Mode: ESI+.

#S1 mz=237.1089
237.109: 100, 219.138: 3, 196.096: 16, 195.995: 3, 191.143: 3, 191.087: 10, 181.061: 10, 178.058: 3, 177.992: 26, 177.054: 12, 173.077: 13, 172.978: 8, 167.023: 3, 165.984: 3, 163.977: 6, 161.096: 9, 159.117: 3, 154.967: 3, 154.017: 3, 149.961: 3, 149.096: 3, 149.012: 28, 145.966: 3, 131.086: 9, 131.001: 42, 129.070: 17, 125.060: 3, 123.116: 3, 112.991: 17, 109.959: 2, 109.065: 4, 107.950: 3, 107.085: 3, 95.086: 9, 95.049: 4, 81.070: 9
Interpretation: The ion is C11H18NaO4+. Another ion of the same compound would help confirm this. It comes off at 3.7 min.

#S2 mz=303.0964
303.097: 3 C15H15N2O5+ precursor, 286.071: 100 C15H12NO5+ (NH3 lost), 285.117: 2, 285.087: 59 C15H13N2O4+ (H2O lost), 257.129: 5, 180.102: 5, 138.018: 2, 131.049: 6 C9H7O+, 107.049: 3
Interpretation: C15H15N2O5+; most likely C15H14N2O5 as [M+H]+. No structure assigned. Confidence 0.84. It comes off at 3.8 min.

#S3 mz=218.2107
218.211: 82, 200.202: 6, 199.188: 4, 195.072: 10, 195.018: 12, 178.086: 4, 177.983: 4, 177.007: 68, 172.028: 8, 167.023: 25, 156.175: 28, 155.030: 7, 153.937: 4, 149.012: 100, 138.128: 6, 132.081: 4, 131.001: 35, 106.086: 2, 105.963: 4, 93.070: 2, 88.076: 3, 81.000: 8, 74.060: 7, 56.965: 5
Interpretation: C12H28NO2+; most likely C12H27NO2 as [M+H]+. No structure assigned. Much of the strong signal is not assigned to this ion. It comes off at 4.1 min.

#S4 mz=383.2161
365.200: 5, 333.180: 4 C18H25N2O4+ (CH6O2 lost), 315.172: 3, 301.153: 7, 258.133: 10 C12H20NO5+, 240.123: 100 C12H18NO4+, 226.107: 4 C11H16NO4+, 210.112: 3, 208.097: 31 C11H14NO3+, 194.081: 10 C10H12NO3+, 182.082: 3, 176.070: 7 C10H10NO2+, 170.117: 11 C9H16NO2+, 166.086: 8 C9H12NO2+, 164.071: 11 C9H10NO2+, 148.075: 6 C9H10NO+, 138.092: 4 C8H12NO+, 126.091: 6 C7H12NO+
Interpretation: Best ion formula, uncertain: C19H31N2O6+. Confidence 0.68. It comes off at 3.7 min.

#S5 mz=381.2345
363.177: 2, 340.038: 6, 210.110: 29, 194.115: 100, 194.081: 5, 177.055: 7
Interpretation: Tentative formulas, best first: C18H34N2NaO5+ (score 0.10, explains 73%). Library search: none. It comes off at 3.9 min.

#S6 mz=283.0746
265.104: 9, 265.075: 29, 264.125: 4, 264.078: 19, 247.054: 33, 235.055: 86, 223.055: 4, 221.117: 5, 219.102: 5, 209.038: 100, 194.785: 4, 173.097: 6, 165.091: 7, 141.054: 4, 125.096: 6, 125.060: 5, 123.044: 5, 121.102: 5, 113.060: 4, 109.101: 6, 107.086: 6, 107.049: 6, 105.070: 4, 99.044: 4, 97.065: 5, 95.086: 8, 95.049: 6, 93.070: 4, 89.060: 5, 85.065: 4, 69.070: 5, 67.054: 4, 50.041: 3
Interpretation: Precursor loses 2 H2O to 247.054. By mass alone: 125.096 C8H13O+, 123.044 C7H7O2+, 109.101 C8H13+, 107.086 C8H11+, 107.049 C7H7O+, 97.065 C6H9O+, 95.086 C7H11+, 89.060 C4H9O2+. Tentative formulas, best first: C20H11O2+ (score 0.25, explains 62%). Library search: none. It comes off at 3.6 min.

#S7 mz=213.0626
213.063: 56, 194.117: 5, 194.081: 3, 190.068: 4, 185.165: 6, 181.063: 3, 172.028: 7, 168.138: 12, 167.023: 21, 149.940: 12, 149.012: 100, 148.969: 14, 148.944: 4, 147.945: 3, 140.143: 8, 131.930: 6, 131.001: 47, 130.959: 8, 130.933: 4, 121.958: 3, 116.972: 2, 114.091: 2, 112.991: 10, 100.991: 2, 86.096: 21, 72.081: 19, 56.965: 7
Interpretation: Precursor loses C2H6O to 167.023. By mass alone: 72.081 C4H10N+. No formula scored well. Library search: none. It comes off at 3.6 min.

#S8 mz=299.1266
281.117: 78 C18H17O3+ (H2O lost), 281.092: 3, 280.227: 2, 271.096: 20 C16H15O4+ (C2H4 lost), 270.109: 3, 267.104: 2, 263.107: 55 C18H15O2+ (2 H2O lost), 253.122: 16 C17H17O2+ (CH2O2 lost), 253.086: 18 C16H13O3+ (C2H6O lost), 248.084: 13 C17H12O2+•, 245.096: 11 C18H13O+ (3 H2O lost), 237.091: 12 C16H13O2+ (C2H6O2 lost), 235.133: 3, 235.113: 12 C17H15O+ (CH2O2 + H2O lost), 225.091: 16 C15H13O2+ (C3H6O2 lost), 213.073: 7, 189.127: 2, 154.123: 2, 147.044: 100 C9H7O2+, 135.081: 9 C9H11O+, 133.065: 16 C9H9O+, 126.092: 3, 125.096: 3, 123.081: 2, 121.064: 3, 119.049: 13 C8H7O+, 111.044: 2, 109.101: 4, 107.086: 3, 107.049: 15 C7H7O+ (*Cc1cccc(O)c1), 99.045: 2, 97.101: 2, 95.086: 2, 83.049: 3, 69.034: 4
Interpretation: Likely Enterolactone, O=C1OCC(Cc2cccc(O)c2)C1Cc1cccc(O)c1 (C18H18O4, [M+H]+). Confidence 0.72. It comes off at 3.9 min.
Candidates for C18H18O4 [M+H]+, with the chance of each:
- Enterolactone, O=C1OCC(Cc2cccc(O)c2)C1Cc1cccc(O)c1 72%
- other 28%

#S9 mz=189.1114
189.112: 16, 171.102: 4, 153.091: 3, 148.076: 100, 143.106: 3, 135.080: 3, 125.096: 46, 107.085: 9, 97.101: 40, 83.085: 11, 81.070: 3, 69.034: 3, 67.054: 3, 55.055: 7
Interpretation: C9H17O4+; most likely C9H16O4 as [M+H]+. No structure assigned. It comes off at 3.9 min.

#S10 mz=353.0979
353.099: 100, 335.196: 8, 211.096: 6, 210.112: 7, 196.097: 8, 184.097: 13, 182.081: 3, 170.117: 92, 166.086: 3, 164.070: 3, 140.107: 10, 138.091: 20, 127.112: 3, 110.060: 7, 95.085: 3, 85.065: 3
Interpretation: Best ion formula, uncertain: C18H18NaO6+. This scan alone may not settle the call. Much of the strong signal is not assigned to this ion. It comes off at 3.9 min.

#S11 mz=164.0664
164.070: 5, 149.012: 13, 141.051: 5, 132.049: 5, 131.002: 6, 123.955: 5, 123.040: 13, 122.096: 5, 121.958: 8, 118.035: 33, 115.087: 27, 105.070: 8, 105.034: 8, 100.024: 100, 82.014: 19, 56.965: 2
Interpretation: By mass alone: 105.070 C8H9+. No formula scored well. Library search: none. It comes off at 4.0 min.

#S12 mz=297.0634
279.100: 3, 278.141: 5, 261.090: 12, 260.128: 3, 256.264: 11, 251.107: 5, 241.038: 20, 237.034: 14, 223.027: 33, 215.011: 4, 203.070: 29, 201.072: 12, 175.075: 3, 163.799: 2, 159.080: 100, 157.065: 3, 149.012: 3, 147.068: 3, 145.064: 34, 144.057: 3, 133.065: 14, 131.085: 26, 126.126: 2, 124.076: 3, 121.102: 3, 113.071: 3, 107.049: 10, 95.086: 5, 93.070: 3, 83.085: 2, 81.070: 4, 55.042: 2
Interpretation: By mass alone: 131.085 C10H11+, 107.049 C7H7O+, 95.086 C7H11+. No formula scored well. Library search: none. It comes off at 3.6 min.

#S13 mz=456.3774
438.368: 75 C25H48N3O3+ (H2O lost), 421.342: 100 C25H45N2O3+ (H2O + NH3 lost), 416.166: 3, 415.163: 21, 367.295: 37 C21H39N2O3+ (C4H11NO lost), 352.284: 6 C21H38NO3+, 350.268: 44, 349.284: 4, 332.257: 4, 331.276: 2, 268.085: 6, 263.080: 42, 246.072: 5, 245.069: 63, 227.058: 6, 143.154: 6 C8H19N2+, 126.128: 24 C8H16N+, 72.081: 31 C4H10N+
Interpretation: Best ion formula, uncertain: C25H50N3O4+. Confidence 0.80. It comes off at 3.9 min.

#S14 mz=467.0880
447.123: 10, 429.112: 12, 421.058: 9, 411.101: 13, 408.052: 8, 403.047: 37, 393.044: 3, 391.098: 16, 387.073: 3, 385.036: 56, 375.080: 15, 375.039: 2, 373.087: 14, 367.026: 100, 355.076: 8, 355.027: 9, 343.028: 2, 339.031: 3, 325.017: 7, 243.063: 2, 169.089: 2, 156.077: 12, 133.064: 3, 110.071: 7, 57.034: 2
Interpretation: By mass alone: 156.077 C6H10N3O2+, 110.071 C5H8N3+. No formula scored well. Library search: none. It comes off at 3.9 min.

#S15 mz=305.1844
305.188: 4 C17H25N2O3+ precursor, 287.106: 42, 269.096: 22, 257.096: 11, 251.085: 2, 250.095: 2, 249.091: 58, 245.165: 20 C15H21N2O+ (C2H4O2 lost), 231.080: 11, 180.102: 100 C10H14NO2+, 168.102: 6 C9H14NO2+, 166.086: 32 C9H12NO2+, 138.091: 17 C8H12NO+, 124.076: 5 C7H10NO+, 108.081: 6 C7H10N+, 95.085: 6 C7H11+
Interpretation: The ion is C17H25N2O3+. This scan alone may not settle the call. Confidence 0.96. It comes off at 3.9 min.

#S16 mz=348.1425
295.096: 100 C18H15O4+ (2 H2O + NH3 lost), 293.211: 14, 277.086: 4, 276.204: 4, 275.200: 26, 269.106: 4, 267.101: 36 C17H15O3+ (CH7NO3 lost), 249.090: 6 C17H13O2+ (CH9NO4 lost), 248.163: 5, 237.148: 12, 165.127: 4 C11H17O+, 163.111: 6 C11H15O+, 161.133: 4, 150.099: 4, 149.096: 5 C10H13O+, 147.117: 10 C11H15+, 145.101: 10 C11H13+, 139.111: 5 C9H15O+, 135.117: 5 C10H15+, 133.101: 4 C10H13+, 125.096: 35 C8H13O+, 121.101: 12 C9H13+, 119.085: 6 C9H11+, 115.087: 5, 111.080: 12 C7H11O+, 109.101: 13 C8H13+, 107.086: 10 C8H11+, 99.081: 4 C6H11O+, 97.064: 4 C6H9O+, 95.086: 12 C7H11+, 95.049: 5 C6H7O+, 93.070: 11 C7H9+, 83.085: 15 C6H11+, 81.070: 9 C6H9+, 69.070: 5 C5H9+, 67.054: 4
Interpretation: C18H22NO6+; most likely C18H18O6 as [M+NH4]+. No structure assigned. Confidence 0.87. It comes off at 3.9 min.

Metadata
Species: Ceratotherium simum
Instrument: Q Exactive
Method: LC-MS/MS, Q Exactive, DDA
Material: feces
Extract: 50% methanol
Title: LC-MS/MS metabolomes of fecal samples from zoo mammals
Keywords: Feces
MassIVE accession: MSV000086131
